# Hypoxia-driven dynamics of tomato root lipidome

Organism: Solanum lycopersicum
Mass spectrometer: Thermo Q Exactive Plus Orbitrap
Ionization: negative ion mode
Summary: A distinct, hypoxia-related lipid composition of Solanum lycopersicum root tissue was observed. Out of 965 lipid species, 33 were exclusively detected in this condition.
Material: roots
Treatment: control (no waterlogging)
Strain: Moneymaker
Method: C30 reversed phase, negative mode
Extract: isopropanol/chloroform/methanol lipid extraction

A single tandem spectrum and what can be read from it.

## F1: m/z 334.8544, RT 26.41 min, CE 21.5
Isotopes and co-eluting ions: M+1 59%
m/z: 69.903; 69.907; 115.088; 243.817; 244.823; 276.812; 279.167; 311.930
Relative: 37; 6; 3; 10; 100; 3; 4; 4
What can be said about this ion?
Reads as inorganic or metal-containing ion. (p = 0.80)
